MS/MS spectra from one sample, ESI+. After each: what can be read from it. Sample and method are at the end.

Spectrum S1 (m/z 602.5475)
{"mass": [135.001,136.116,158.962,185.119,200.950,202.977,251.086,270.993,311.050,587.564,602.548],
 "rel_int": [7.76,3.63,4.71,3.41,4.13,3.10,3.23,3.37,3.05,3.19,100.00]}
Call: Tentative composition C37H73NNaO3+. This ion alone may not settle the call. It comes off at 10.3 min.

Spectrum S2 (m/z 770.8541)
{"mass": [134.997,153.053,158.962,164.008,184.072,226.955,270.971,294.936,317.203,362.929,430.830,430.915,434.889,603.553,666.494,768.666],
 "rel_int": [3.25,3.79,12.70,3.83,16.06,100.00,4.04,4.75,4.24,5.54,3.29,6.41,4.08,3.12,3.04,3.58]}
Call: Probably not a sample metabolite as such: salt cluster ion, C11H7O18F6Na10+. (p = 0.90). It comes off at 10.3 min.

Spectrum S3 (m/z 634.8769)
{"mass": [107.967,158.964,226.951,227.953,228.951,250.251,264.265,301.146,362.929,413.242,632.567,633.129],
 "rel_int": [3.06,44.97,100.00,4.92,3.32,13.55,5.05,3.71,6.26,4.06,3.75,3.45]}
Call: Likely inorganic or metal-containing ion. (p = 0.80). It comes off at 10.3 min.

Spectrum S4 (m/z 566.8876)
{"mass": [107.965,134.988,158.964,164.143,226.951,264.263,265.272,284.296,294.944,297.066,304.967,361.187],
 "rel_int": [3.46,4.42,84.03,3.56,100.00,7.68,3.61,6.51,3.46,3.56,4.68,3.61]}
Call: Likely inorganic or metal-containing ion. (p = 0.80). It comes off at 10.5 min.

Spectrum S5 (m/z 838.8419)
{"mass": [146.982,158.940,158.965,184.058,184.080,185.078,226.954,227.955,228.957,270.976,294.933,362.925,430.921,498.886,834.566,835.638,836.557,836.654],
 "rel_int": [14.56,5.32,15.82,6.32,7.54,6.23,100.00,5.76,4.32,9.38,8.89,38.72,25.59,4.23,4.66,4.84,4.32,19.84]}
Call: Probably not a sample metabolite as such: salt cluster ion, C12H8O20F6Na11+. A better scan would help confirm this. (p = 0.82). It comes off at 10.5 min.

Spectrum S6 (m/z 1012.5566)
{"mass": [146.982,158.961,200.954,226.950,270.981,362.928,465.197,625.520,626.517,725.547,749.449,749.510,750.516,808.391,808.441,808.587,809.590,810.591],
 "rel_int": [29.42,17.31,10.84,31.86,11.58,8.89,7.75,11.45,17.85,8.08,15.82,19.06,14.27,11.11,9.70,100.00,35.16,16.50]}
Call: C53H84NNaO14P+; most likely C53H84NO14P as [M+Na]+. No structure assigned. A better scan would help confirm this. (p = 0.77). It comes off at 10.5 min.
Peaks:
- 146.982 C2H5NaO4P+
- 200.954 C4H3NaO6P+
Structure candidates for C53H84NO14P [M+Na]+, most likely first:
- Ridaforolimus, COC1CC2CCC(C)C(O)(O2)C(=O)C(=O)N2CCCCC2C(=O)OC(C(C)CC2CCC(OP(C)(C)=O)C(OC)C2)CC(=O)C(C)C=C(C)C(O)C(OC)C(=O)C(C)CC(C)C=CC=CC=C1C: 0.34
- COC1CC2CCC(C)C(O)(O2)C(=O)C(=O)N2CCCCC2C(=O)OC(C(C)CC2CCC(OP(C)(C)=O)C(OC)C2)CC(=O)C(C)=CC(C)C(O)C(OC)C(=O)C(C)CC(C)C=CC=CC=C1C: 0.06
- COC1CC2CCC(C)C(O)(O2)C(=O)C(=O)N2CCCCC2C(=O)OC(CCCC2CCC(OP(C)(C)=O)C(OC)C2)CC(=O)C(C)C=C(C)C(O)C(OC)C(=O)C(C)CC(C)C=CC=CC=C1C: 0.05
- COC1CC2CCC(C)C(O)(O2)C(=O)C(=O)N2CCCCC2C(=O)OC(C(C)CCOC2CCC(OP(C)(C)=O)CC2)CC(=O)C(C)C=C(C)C(O)C(OC)C(=O)C(C)CC(C)C=CC=CC=C1C: 0.04
- something else: 0.51

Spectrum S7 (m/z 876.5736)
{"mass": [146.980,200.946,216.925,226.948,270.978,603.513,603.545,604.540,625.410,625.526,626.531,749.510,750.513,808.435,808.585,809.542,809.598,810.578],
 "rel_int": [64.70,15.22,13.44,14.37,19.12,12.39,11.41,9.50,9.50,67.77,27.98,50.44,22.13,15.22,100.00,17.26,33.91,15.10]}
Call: Tentative composition C47H84NNaO10P+. This ion alone may not settle the call. (p = 0.60). It comes off at 10.6 min.
Peaks:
- 146.980 C2H5NaO4P+

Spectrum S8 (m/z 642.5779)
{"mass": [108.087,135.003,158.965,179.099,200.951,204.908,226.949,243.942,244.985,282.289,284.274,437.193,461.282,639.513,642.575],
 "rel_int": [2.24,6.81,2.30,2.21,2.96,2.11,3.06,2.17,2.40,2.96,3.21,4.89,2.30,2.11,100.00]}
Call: Tentative composition C42H76NO3+. A better scan would help confirm this. It comes off at 10.6 min.

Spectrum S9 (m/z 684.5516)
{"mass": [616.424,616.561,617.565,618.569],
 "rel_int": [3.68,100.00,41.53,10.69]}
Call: Likely inorganic or metal-containing ion. (p = 0.80). It comes off at 10.6 min.

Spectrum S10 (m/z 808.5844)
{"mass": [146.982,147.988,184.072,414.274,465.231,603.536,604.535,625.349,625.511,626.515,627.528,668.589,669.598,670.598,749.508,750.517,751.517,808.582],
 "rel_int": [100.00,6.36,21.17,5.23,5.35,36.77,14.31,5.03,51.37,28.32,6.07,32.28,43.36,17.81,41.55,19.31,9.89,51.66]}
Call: Composition C44H84NNaO8P+; not identified further. Likely class: Glycerophospholipids. (p = 0.95). It comes off at 10.7 min.
Peaks:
- 146.982 C2H5NaO4P+
- 749.508 C41H75NaO8P+ (loss of C3H9N)
- 751.517 C41H77NaO8P+ (loss of C3H7N)
- 808.582 precursor

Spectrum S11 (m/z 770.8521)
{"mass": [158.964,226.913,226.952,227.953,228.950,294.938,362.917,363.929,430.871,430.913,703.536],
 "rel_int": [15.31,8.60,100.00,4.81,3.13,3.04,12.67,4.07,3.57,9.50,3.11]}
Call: Probably not a sample metabolite as such: salt cluster ion, C11H7O18F6Na10+. A better scan would help confirm this. (p = 0.88). It comes off at 10.9 min.

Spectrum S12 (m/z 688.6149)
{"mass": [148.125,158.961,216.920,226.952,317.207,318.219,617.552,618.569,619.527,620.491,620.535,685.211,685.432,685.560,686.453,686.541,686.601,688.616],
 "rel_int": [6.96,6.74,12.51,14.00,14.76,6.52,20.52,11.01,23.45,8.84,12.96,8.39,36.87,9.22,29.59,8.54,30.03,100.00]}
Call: Likely inorganic or metal-containing ion. A better scan would help confirm this. (p = 0.78). It comes off at 10.9 min.

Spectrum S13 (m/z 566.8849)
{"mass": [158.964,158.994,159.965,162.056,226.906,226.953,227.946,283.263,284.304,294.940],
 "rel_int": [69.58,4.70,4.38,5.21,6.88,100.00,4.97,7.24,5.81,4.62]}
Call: Probably not a sample metabolite as such: salt cluster ion, C8O8F12Na5+. (p = 0.86). It comes off at 10.9 min.

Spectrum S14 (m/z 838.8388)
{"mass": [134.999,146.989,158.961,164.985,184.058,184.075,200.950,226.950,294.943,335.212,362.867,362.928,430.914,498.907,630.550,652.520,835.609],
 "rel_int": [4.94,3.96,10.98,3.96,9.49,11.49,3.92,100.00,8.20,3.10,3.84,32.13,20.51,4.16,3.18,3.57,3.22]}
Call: Probably not a sample metabolite as such: salt cluster ion, C12H8O20F6Na11+. (p = 0.89). It comes off at 11.0 min.

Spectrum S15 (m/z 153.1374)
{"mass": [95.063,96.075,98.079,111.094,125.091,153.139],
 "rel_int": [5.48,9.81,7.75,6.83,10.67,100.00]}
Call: Composition C9H17N2+; not identified further. It comes off at 11.0 min.

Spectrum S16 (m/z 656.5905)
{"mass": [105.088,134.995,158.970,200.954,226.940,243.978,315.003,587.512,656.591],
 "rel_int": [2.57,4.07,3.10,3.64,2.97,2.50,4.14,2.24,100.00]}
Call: Tentative composition C41H79NNaO3+. This ion alone may not settle the call. It comes off at 11.0 min.

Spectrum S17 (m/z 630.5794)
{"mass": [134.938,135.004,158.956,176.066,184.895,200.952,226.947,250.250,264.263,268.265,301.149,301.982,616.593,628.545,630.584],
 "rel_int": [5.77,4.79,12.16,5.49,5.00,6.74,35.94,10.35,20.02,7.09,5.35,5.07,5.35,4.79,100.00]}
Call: Tentative composition C39H77NNaO3+. A better scan would help confirm this. It comes off at 11.0 min.

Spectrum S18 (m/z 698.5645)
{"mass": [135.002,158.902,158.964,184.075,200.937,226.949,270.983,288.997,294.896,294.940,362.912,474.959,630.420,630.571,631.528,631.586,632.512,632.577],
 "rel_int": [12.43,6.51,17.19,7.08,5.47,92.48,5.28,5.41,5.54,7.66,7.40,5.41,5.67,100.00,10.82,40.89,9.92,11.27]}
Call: Likely inorganic or metal-containing ion. (p = 0.80). It comes off at 11.1 min.

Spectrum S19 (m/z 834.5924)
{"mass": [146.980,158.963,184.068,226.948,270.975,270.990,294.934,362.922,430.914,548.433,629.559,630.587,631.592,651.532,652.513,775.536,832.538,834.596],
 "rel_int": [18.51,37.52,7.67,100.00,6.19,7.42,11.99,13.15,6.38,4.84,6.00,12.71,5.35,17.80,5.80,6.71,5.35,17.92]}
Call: Tentative composition C48H85NO8P+. A better scan would help confirm this. Some main peaks are unassigned, so the spectrum may be mixed. It comes off at 11.1 min.

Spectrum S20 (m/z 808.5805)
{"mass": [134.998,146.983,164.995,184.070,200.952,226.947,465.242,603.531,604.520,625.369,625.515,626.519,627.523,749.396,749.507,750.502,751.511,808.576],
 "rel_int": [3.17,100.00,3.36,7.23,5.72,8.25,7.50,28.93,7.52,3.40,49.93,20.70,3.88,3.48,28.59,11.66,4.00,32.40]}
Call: Composition C44H84NNaO8P+; not identified further. Likely class: Glycerophospholipids. (p = 0.95). It comes off at 11.2 min.
Peaks:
- 749.507 C41H75NaO8P+ (loss of C3H9N)
- 750.502 C40H74NNaO8P+ (loss of C4H10)
- 808.576 precursor

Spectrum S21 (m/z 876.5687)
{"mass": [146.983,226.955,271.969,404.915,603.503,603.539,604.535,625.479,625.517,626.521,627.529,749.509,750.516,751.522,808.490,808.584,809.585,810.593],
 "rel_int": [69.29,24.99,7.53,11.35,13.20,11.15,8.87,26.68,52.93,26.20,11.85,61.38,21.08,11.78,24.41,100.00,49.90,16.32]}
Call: Tentative composition C47H84NNaO10P+. This ion alone may not settle the call. (p = 0.61). It comes off at 11.2 min.
Peaks:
- 146.983 C4H4O4P+
- 226.955 C2H5NaO9P+

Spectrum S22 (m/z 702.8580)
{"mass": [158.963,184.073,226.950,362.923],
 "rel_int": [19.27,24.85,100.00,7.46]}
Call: Probably not a sample metabolite as such: salt cluster ion, C7H14O21P2Na9+. (p = 0.82). It comes off at 11.4 min.

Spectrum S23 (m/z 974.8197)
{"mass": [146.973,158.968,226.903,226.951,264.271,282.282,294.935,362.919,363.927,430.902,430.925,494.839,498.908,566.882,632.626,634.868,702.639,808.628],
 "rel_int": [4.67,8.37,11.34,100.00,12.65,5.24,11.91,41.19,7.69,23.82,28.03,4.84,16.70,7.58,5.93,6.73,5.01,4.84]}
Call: Tentative composition C63H108NO6+. A better scan would help confirm this. Some main peaks are unassigned, so the spectrum may be mixed. It comes off at 11.4 min.

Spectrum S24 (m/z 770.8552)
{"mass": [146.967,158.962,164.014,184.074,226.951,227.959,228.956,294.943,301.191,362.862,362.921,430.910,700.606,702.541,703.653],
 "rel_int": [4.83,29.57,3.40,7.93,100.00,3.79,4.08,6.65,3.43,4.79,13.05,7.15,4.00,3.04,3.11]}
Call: Probably not a sample metabolite as such: salt cluster ion, C11H7O18F6Na10+. A better scan would help confirm this. (p = 0.83). It comes off at 11.4 min.

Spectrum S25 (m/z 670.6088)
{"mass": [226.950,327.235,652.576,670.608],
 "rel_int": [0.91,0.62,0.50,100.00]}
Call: Likely inorganic or metal-containing ion. A better scan would help confirm this. (p = 0.78). It comes off at 11.4 min.

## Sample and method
Source given for the study: animalia
Instrument: maXis
Preparation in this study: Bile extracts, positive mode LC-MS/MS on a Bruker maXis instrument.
Method: positive mode LC-MS/MS, maXis
Material: bile
Study: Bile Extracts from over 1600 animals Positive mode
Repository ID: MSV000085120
